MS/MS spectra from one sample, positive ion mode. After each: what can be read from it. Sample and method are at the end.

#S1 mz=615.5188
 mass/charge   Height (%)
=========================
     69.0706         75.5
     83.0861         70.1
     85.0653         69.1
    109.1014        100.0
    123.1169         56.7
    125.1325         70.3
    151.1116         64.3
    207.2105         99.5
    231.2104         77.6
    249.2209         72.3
By mass alone: 151.1116 C10H15O+, 125.1325 C9H17+, 123.1169 C9H15+, 109.1014 C8H13+, 85.0653 C5H9O+, 83.0861 C6H11+. Elutes at 485 s.

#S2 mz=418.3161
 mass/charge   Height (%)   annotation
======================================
     57.0707         12.4      C4H9+
     73.0291         13.0    C3H5O2+
     99.1172          2.2
    171.1378        100.0  C10H19O2+
Tentative composition C22H44NO6+. Confidence 0.73. Elutes at 466 s.

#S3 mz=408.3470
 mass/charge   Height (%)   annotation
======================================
     69.0706         19.2      C5H9+
     72.0815         65.8    C4H10N+
     81.0704         15.3      C6H9+
     85.0653         21.1     C5H9O+
     86.0969         22.8    C5H12N+
     95.0859         14.6     C7H11+
    109.1014         11.7     C8H13+
    113.0599        100.0    C6H9O2+
    146.1174         53.3  C7H16NO2+
    263.2368         13.3 C18H31O+ (loss of C7H15NO2)
Ion C25H46NO3+, likely [M+H]+ of C25H45NO3; structure open. Confidence 0.83. Elutes at 500 s.

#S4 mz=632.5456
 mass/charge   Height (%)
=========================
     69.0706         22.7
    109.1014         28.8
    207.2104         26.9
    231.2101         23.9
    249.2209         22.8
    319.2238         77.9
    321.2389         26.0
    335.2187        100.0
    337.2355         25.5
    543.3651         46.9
By mass alone: 109.1014 C8H13+. Elutes at 487 s.

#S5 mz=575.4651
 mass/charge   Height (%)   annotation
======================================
     67.0549         20.0      C5H7+
     81.0705         31.7      C6H9+
     95.0860         34.5     C7H11+
    107.0858         13.1     C8H11+
    109.1014         22.9     C8H13+
    271.2419         15.8    C20H31+
    319.2239         82.3
    320.2269         14.3
    321.2389         28.3
    575.4670        100.0 C36H63O5+ (precursor)
Tentative composition C36H63O5+. This spectrum alone may not be enough to confirm it. Confidence 0.69. Elutes at 496 s.

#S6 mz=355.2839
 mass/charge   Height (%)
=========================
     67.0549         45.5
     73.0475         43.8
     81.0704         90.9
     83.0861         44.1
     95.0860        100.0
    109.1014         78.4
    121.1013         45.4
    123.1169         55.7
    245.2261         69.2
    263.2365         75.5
By mass alone: 123.1169 C9H15+, 109.1014 C8H13+, 95.0860 C7H11+, 83.0861 C6H11+, 81.0704 C6H9+. Elutes at 447 s.

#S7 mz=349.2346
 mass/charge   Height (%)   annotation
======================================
    195.0986         13.3 C9H16NaO3+ (loss of C10H18O)
    209.1143          8.5 C10H18NaO3+ (loss of C9H16O)
    235.1301         40.6 C12H20NaO3+ (loss of C7H14O)
    236.1330          5.3
    249.1457         17.9 C13H22NaO3+ (loss of C6H12O)
    331.1863          5.4
    332.1902          1.5
    333.2039          5.9 C18H30NaO4+ (loss of CH4)
    347.2538          1.8
    349.2342        100.0 C19H34NaO4+ (precursor)
Ion C19H34NaO4+, likely [M+Na]+ of C19H34O4; structure open. This ion alone may not settle the call. Confidence 0.86. Elutes at 468 s.

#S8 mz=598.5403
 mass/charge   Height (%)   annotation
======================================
     69.0706         75.7      C5H9+
     81.0704         88.1      C6H9+
     83.0861         99.3     C6H11+
     95.0860         82.5     C7H11+
     97.1016        100.0     C7H13+
    109.1015         58.9     C8H13+
    155.1428         61.8   C10H19O+
    183.1380         93.3  C11H19O2+
    245.2266         65.4    C18H29+
    279.2314         72.4  C18H31O2+
Ion C36H72NO5+, likely [M+NH4]+ of C36H68O5; structure open. Likely class: Fatty Acyls. Confidence 0.88. Elutes at 494 s.

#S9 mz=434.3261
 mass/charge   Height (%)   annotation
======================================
     69.0706          3.1
     81.0705          5.0      C6H9+
     86.0606         19.3    C4H8NO+
     86.0969          3.7
     95.0859          5.0     C7H11+
    105.0702         11.6      C8H9+
    109.1013          4.0     C8H13+
    121.0649        100.0     C8H9O+
    122.0683          8.3
    196.0638          6.5
Ion C26H44NO4+, likely [M+H]+ of C26H43NO4; structure open. Confidence 0.82. Elutes at 459 s.

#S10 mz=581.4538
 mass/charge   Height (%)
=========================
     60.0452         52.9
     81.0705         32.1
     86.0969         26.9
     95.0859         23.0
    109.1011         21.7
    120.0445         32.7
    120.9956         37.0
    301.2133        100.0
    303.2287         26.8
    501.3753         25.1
By mass alone: 109.1011 C8H13+, 95.0859 C7H11+, 86.0969 C5H12N+. Often a marker: 86.0969 (leucine or isoleucine immonium); isomers are possible. Elutes at 474 s.

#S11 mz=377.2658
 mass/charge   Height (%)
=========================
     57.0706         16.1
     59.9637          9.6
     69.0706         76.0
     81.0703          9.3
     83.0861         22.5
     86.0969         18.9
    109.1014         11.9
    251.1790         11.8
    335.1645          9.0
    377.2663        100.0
By mass alone: 109.1014 C8H13+, 86.0969 C5H12N+, 83.0861 C6H11+, 81.0703 C6H9+. Often a marker: 86.0969 (leucine or isoleucine immonium); isomers are possible. Elutes at 479 s.

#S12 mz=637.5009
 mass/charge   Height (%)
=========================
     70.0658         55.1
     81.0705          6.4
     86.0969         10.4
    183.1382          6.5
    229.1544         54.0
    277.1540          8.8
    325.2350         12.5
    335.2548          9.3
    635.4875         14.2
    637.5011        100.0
By mass alone: 86.0969 C5H12N+, 81.0705 C6H9+. Often a marker: 86.0969 (leucine or isoleucine immonium); isomers are possible. Elutes at 490 s.

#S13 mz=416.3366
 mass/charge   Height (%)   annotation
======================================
     73.0291         20.7    C3H5O2+
     74.0607        100.0    C3H8NO+
     87.0445         11.7    C4H7O2+
     98.0604          7.1    C5H8NO+
    121.0648          4.6     C8H9O+
    160.0966         31.7  C7H14NO3+
    312.2886          4.4
    330.2998          5.9 C19H40NO3+ (loss of C4H6O2)
    354.2997          6.3
    416.3368          4.4 C23H46NO5+ (precursor)
Ion C23H46NO5+, likely [M+H]+ of C23H45NO5; structure open. Confidence 0.75. Elutes at 446 s.

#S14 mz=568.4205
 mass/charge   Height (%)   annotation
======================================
     81.0704          7.8      C6H9+
     95.0859          8.6     C7H11+
    109.1014          5.7     C8H13+
    183.1376          6.4  C11H19O2+
    193.1586         16.7   C13H21O+
    221.1533         47.7  C14H21O2+
    222.1566          6.5
    239.1638        100.0  C14H23O3+
    240.1671         14.4
    566.4551          6.7
Tentative composition C32H58NO7+. Confidence 0.53. Elutes at 483 s.

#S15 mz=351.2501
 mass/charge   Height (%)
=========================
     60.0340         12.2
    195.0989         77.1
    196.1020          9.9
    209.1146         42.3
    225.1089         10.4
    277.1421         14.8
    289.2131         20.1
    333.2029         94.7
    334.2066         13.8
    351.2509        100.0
Ion C19H36NaO4+, likely [M+Na]+ of C19H36O4; structure open. Elutes at 500 s.

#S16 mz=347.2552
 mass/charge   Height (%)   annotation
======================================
     57.0707          2.3      C4H9+
     69.0705          2.3      C5H9+
     71.0862          3.4     C5H11+
     85.0653          3.5     C5H9O+
     89.0602          6.0
     95.0855          2.9     C7H11+
     96.8558          3.0
    109.0483          1.7
    235.1275          2.1
    347.2553        100.0 C20H36NaO3+ (precursor)
Ion C20H36NaO3+, likely [M+Na]+ of C20H36O3; structure open. This ion alone may not settle the call. Confidence 0.89. Elutes at 481 s.

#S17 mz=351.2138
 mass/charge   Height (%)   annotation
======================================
     60.0357          3.1
    195.0990         21.4 C9H16NaO3+ (loss of C9H16O2)
    209.1147         12.3 C10H18NaO3+ (loss of C8H14O2)
    225.1096          2.3 C10H18NaO4+ (loss of C8H14O)
    263.1254          2.5 C13H20NaO4+ (loss of C5H12O)
    277.1404          3.5
    289.2132          4.4
    333.2032         23.5 C18H30NaO4+ (loss of H2O)
    334.2063          4.8
    351.2129        100.0 C18H32NaO5+ (precursor)
Tentative composition C18H32NaO5+. This spectrum alone may not be enough to confirm it. Confidence 0.66. Elutes at 500 s.

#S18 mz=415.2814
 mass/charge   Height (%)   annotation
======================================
     69.0706         13.0      C5H9+
     81.0704          5.9      C6H9+
     83.0860          5.1     C6H11+
     95.0860          6.5     C7H11+
    109.1016          6.7     C8H13+
    117.0547         19.4    C5H9O3+
    119.0856          6.4     C9H11+
    271.1692          5.1
    307.2616          4.9 C18H36NaO2+ (loss of C6H4O2)
    415.2811        100.0 C24H40NaO4+ (precursor)
Tentative composition C24H40NaO4+. Confidence 0.57. Elutes at 498 s.

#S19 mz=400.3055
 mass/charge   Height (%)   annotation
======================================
     67.0549          5.3      C5H7+
     73.0291        100.0    C3H5O2+
     74.0324          3.4
     81.0705          9.5      C6H9+
     95.0859         11.0     C7H11+
     97.0651          9.4     C6H9O+
    103.0393         10.4    C4H7O3+
    105.0699          3.6
    109.0650         10.2     C7H9O+
    109.1013          5.3     C8H13+
Tentative composition C22H42NO5+. Confidence 0.60. Elutes at 498 s.

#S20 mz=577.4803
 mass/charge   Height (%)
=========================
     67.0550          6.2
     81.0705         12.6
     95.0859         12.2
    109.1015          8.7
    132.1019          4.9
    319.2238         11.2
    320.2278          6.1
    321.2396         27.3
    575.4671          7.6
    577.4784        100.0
By mass alone: 132.1019 C6H14NO2+, 109.1015 C8H13+, 95.0859 C7H11+. Elutes at 498 s.

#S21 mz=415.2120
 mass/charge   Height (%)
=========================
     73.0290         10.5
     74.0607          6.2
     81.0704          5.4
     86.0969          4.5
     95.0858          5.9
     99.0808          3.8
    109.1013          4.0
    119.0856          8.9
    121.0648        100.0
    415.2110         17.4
By mass alone: 121.0648 C8H9O+, 119.0856 C9H11+, 95.0858 C7H11+, 81.0704 C6H9+. Formula candidates: C25H27N4O2+, score 0.15; C24H31O6+, score 0.10. Elutes at 453 s.

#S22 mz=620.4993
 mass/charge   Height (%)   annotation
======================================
     70.0658         20.9     C4H8N+
     72.0814         85.9    C4H10N+
     86.0969        100.0    C5H12N+
     87.1003          5.2
    146.1174         64.1  C7H16NO2+
    185.1647          5.3 C10H21N2O+
    243.1702         12.7 C12H23N2O3+
    245.1857         22.5 C12H25N2O3+
    253.1040          5.6
    348.3254         14.9
Tentative composition C36H66N3O5+. Confidence 0.55. Elutes at 504 s.

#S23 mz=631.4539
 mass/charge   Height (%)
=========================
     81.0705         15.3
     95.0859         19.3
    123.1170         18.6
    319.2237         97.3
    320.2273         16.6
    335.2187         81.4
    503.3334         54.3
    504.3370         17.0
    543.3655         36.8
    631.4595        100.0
By mass alone: 123.1170 C9H15+, 95.0859 C7H11+. Elutes at 491 s.

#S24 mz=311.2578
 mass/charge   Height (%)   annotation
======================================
     57.0707         38.8      C4H9+
     71.0862         80.8     C5H11+
     81.0704         56.6      C6H9+
     95.0859         47.2     C7H11+
     99.0808         43.1    C6H11O+
    121.1013         34.8
    141.1273         88.4 C9H17O+ (loss of C10H18O2)
    169.1585         33.9 C11H21O+ (loss of C8H14O2)
    183.1377        100.0 C11H19O2+ (loss of C8H16O)
    251.2365         33.3 C17H31O+ (loss of C2H4O2)
Ion C19H35O3+, likely [M+H]+ of C19H34O3; structure open. Confidence 0.78. Elutes at 459 s.

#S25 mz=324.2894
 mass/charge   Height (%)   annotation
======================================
     62.0608          2.5    C2H8NO+
     69.0706          1.7      C5H9+
     71.0862          1.7     C5H11+
     83.0862          1.9     C6H11+
     95.0858          3.5     C7H11+
     97.1015          1.9     C7H13+
    109.1014          2.3     C8H13+
    284.2942         11.4
    306.2791          5.6 C20H36NO+ (loss of H2O)
    324.2892        100.0 C20H38NO2+ (precursor)
Ion C20H38NO2+, likely [M+H]+ of C20H37NO2; structure open. Confidence 0.71. Elutes at 502 s.

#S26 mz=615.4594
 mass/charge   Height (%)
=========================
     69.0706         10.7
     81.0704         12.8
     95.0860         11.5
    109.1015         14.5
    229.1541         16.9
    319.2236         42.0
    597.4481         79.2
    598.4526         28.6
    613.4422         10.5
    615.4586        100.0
By mass alone: 109.1015 C8H13+, 95.0860 C7H11+, 81.0704 C6H9+. Elutes at 494 s.

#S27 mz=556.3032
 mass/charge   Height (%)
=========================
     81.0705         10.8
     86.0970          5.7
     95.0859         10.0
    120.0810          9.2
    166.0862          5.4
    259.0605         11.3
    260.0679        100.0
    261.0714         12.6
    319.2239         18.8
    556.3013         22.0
By mass alone: 120.0810 C8H10N+, 95.0859 C7H11+. Elutes at 460 s.

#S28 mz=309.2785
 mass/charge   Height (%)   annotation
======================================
     67.0550         47.0      C5H7+
     69.0706         78.8      C5H9+
     81.0704        100.0      C6H9+
     83.0861         80.8     C6H11+
     95.0859         95.6     C7H11+
     97.1015         70.4     C7H13+
    109.1014         66.0     C8H13+
    121.1013         45.2
    133.1011         50.2 C10H13+ (loss of C10H24O2)
    245.2259         64.4 C18H29+ (loss of C2H8O2)
Ion C20H37O2+, likely [M+H]+ of C20H36O2; structure open. Likely class: Fatty Acyls. Confidence 0.70. Elutes at 468 s.

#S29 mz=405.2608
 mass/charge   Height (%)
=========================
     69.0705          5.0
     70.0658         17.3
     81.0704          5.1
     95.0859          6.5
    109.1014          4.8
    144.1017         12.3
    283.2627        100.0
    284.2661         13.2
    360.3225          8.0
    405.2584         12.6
By mass alone: 144.1017 C7H14NO2+, 95.0859 C7H11+, 81.0704 C6H9+. Elutes at 502 s.

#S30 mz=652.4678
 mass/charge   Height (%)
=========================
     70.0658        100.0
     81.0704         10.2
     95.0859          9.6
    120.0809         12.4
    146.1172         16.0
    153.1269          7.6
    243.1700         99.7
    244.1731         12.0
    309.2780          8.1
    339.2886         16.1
By mass alone: 120.0809 C8H10N+, 95.0859 C7H11+, 81.0704 C6H9+. Elutes at 503 s.

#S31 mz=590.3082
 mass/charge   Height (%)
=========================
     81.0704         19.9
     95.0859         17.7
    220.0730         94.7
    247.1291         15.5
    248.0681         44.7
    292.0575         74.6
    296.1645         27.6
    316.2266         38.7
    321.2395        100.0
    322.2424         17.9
By mass alone: 95.0859 C7H11+, 81.0704 C6H9+. Elutes at 444 s.

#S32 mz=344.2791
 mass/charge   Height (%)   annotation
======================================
     81.0705         43.6      C6H9+
     95.0860         35.8     C7H11+
    109.1015         31.0     C8H13+
    149.1322         27.7 C11H17+ (loss of C8H21NO4)
    155.1064         34.7 C9H15O2+ (loss of C10H23NO2)
    163.1478         24.7 C12H19+ (loss of C7H19NO4)
    173.1169         22.6 C9H17O3+ (loss of C10H21NO)
    173.1322         26.4 C13H17+ (loss of C6H21NO4)
    291.2311        100.0
    292.2343         24.1
Ion C19H38NO4+, likely [M+NH4]+ of C19H34O4; structure open. Confidence 0.92. Elutes at 470 s.

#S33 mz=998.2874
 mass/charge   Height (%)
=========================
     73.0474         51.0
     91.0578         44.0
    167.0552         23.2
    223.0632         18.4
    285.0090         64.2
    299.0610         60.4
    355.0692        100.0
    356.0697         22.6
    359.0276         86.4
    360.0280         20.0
Reads as siloxane background ion. Confidence 0.95. Elutes at 504 s.

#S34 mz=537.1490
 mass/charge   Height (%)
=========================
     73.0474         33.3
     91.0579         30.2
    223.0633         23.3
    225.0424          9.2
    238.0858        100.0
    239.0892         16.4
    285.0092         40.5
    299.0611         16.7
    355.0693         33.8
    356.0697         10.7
Reads as siloxane background ion. This scan alone may not settle the call. Confidence 0.93. Elutes at 483 s.

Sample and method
Listed for the study as a whole: Alternaria sp. CIGOM4, Penicillium echinulatum CONTIG4, Biatriospora sp. CIGOM2, Penicillium sp. CIGOM10
Mass spectrometer: Q Exactive Plus
Study design: Fungal strains from deep-sea sediments of the Gulf of Mexico were grown on rice medium under different temperature and light conditions (OSMAC) to explore chemical diversity and antimicrobial potential. Extracts were profiled by LC-MS/MS and molecular networking.
Sample: extract: methanol-chloroform 1:1, defatted with hexane; material: fungal solid rice culture extract
Project: SELECTED DEEP SEA SEDIMENT FUNGI CIGOM 20211012
Repository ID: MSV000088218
